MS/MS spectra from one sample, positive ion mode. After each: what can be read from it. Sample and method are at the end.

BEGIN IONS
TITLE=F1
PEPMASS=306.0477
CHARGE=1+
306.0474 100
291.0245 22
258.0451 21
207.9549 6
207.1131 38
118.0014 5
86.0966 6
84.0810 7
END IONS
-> Neutral losses: CH4S to 258.0451. By mass alone: 86.0966 C5H12N+, 84.0810 C5H10N+. RT = 2.3 min

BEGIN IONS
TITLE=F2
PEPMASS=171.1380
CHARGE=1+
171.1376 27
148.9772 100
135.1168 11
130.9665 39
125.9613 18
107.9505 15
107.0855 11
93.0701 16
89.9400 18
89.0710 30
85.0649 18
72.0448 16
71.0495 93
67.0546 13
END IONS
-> Neutral losses: 2 H2O to 135.1168. Main product ions: 135.1168 C10H15+, 107.0855 C8H11+, 93.0701 C7H9+, 85.0649 C5H9O+, 71.0495 C4H7O+, 67.0546 C5H7+. Composition C10H19O2+; not identified further. Much of the strong signal is not assigned to this ion. RT = 2.3 min

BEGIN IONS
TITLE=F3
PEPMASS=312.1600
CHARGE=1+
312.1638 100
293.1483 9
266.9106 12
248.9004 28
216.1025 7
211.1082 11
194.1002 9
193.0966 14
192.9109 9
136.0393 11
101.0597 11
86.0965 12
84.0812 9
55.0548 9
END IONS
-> Best ion formula, uncertain: C19H22NO3+. This scan alone may not settle the call. RT = 2.4 min

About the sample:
Sample origin: Rattus norvegicus
Acquired on: Q Exactive
Preparation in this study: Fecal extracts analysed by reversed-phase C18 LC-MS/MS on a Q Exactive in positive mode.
Sample: treatment: control diet; material: feces
Dataset: ONR Primary - Rat - fecal
